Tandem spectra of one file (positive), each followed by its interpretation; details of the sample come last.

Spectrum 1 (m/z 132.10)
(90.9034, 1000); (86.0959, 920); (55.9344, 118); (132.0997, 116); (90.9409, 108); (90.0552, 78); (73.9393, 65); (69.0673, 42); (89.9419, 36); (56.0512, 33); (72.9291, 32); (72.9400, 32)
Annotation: By mass alone: 86.0959 C5H12N+. Formula: undetermined. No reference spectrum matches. Eluted at 175 s.

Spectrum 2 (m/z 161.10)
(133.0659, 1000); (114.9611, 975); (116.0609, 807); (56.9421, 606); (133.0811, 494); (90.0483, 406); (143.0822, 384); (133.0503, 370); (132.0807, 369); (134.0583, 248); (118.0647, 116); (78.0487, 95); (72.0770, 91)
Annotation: Likely inorganic or metal-containing ion. This scan alone may not settle the call. Eluted at 175 s.

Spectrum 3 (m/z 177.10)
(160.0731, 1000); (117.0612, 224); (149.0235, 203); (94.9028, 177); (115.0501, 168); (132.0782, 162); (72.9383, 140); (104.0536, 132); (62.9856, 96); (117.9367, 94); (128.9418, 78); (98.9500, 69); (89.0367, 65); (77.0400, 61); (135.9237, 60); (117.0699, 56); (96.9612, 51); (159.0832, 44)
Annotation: By mass alone: 115.0501 C4H7N2O2+. Formula: undetermined. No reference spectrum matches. The spectrum may be mixed. Eluted at 175 s.

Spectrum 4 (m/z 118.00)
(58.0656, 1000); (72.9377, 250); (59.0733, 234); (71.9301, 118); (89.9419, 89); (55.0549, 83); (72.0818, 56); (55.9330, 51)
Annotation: Likely inorganic or metal-containing ion. This scan alone may not settle the call. Eluted at 175 s.

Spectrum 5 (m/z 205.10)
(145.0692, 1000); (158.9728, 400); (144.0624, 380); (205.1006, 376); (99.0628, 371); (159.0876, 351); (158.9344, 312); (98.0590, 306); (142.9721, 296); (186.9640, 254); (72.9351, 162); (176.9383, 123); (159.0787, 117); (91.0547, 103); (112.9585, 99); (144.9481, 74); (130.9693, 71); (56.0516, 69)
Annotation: Likely inorganic or metal-containing ion. This scan alone may not settle the call. Eluted at 175 s.

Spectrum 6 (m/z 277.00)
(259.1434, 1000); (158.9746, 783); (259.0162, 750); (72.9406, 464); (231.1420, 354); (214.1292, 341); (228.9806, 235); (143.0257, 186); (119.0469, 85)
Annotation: Likely inorganic or metal-containing ion. This scan alone may not settle the call. Eluted at 175 s.

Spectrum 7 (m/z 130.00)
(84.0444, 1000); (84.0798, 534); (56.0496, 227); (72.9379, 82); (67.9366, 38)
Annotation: Likely inorganic or metal-containing ion. This scan alone may not settle the call. Eluted at 175 s.

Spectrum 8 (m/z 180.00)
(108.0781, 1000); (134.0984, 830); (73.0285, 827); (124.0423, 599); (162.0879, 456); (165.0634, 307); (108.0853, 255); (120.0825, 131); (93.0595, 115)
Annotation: Likely inorganic or metal-containing ion. This scan alone may not settle the call. Eluted at 175 s.

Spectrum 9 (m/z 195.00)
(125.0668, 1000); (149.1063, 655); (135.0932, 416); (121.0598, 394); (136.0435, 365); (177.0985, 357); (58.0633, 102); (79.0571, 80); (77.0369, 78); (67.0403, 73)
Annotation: Likely inorganic or metal-containing ion. This scan alone may not settle the call. Eluted at 176 s.

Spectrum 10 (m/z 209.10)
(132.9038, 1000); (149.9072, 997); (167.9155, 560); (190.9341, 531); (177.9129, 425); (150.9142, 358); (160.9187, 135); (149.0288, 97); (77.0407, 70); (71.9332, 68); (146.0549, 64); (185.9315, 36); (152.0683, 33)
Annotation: Likely inorganic or metal-containing ion. Eluted at 176 s.

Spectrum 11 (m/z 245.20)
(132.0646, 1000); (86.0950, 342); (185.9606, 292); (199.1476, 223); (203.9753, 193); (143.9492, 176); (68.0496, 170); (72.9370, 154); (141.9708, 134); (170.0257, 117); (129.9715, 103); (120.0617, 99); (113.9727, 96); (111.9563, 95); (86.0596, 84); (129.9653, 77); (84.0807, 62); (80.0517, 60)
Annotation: Likely inorganic or metal-containing ion. This scan alone may not settle the call. Eluted at 176 s.

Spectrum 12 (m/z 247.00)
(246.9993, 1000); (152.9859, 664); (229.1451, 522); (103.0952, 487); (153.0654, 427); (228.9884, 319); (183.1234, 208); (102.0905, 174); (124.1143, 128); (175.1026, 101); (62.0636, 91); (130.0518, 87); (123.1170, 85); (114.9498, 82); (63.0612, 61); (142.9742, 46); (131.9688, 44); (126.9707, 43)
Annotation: Likely inorganic or metal-containing ion. This scan alone may not settle the call. Eluted at 176 s.

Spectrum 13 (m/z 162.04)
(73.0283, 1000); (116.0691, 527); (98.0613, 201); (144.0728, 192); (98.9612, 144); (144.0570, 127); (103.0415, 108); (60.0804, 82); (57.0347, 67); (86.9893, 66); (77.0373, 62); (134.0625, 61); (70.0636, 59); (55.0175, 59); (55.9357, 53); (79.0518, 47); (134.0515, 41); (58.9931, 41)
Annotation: By mass alone: 73.0283 C3H5O2+, 55.0175 C3H3O+. Formula: undetermined. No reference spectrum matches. Eluted at 176 s.

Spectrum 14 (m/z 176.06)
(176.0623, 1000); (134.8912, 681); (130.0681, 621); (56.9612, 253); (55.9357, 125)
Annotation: Likely inorganic or metal-containing ion. This scan alone may not settle the call. Eluted at 176 s.

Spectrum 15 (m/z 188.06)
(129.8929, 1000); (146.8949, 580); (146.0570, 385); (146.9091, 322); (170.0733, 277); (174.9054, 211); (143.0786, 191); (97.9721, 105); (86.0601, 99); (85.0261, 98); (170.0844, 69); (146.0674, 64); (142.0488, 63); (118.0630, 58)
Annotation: Likely inorganic or metal-containing ion. This scan alone may not settle the call. Eluted at 177 s.

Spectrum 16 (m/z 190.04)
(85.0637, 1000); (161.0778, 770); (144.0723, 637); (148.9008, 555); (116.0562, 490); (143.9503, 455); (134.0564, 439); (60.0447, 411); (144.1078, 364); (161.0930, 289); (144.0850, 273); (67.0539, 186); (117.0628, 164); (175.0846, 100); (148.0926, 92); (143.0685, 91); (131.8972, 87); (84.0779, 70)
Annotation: Likely inorganic or metal-containing ion. This scan alone may not settle the call. Eluted at 177 s.

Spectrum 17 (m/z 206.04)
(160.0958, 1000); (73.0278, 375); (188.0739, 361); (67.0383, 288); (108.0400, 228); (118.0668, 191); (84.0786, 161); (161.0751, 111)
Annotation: Likely siloxane background ion. This scan alone may not settle the call. Eluted at 177 s.

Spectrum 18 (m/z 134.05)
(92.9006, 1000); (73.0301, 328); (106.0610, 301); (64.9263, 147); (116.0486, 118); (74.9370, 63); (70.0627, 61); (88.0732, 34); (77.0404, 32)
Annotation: Likely inorganic or metal-containing ion. Eluted at 177 s.

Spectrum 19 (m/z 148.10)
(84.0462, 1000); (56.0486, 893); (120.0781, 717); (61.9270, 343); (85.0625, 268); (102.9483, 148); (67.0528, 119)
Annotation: Likely inorganic or metal-containing ion. This scan alone may not settle the call. Eluted at 177 s.

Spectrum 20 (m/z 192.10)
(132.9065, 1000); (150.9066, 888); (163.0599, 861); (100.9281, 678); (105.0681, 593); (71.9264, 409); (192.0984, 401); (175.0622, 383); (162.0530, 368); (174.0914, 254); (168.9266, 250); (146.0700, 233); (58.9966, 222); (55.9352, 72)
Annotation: Likely inorganic or metal-containing ion. This scan alone may not settle the call. Eluted at 177 s.

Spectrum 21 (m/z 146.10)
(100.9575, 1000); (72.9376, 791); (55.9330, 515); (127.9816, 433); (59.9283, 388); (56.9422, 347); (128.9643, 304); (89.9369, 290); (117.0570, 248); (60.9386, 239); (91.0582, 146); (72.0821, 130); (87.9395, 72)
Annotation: Likely inorganic or metal-containing ion. Eluted at 177 s.

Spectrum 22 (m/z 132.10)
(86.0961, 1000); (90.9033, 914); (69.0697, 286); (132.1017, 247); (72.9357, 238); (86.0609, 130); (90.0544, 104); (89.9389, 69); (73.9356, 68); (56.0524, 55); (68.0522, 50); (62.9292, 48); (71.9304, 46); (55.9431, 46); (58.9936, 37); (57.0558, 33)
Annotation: By mass alone: 86.0961 C5H12N+, 69.0697 C5H9+. Formula: undetermined. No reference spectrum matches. Eluted at 177 s.

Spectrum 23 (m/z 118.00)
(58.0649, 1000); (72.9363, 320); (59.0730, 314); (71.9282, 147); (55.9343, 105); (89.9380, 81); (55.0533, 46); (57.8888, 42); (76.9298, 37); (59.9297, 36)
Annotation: Likely inorganic or metal-containing ion. Eluted at 178 s.

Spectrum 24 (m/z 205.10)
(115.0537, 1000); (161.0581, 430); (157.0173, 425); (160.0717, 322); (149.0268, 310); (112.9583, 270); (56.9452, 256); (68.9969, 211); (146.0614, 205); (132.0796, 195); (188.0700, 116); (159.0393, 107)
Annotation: Likely inorganic or metal-containing ion. This scan alone may not settle the call. Eluted at 178 s.

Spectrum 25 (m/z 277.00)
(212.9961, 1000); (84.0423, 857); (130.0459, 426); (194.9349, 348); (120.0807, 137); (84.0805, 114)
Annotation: Likely inorganic or metal-containing ion. This scan alone may not settle the call. Eluted at 178 s.

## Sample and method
Sample origin: Mus musculus
Mass spectrometer: ABI Sciex 5600 TripleTOF
Preparation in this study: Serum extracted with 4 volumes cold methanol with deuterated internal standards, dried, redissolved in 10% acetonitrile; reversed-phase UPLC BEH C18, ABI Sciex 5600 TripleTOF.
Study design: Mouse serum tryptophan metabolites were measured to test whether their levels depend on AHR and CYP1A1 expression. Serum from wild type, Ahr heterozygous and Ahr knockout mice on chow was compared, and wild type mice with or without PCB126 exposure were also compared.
Genotype: wild type
Treatment: none (chow diet)
Material: serum
Sample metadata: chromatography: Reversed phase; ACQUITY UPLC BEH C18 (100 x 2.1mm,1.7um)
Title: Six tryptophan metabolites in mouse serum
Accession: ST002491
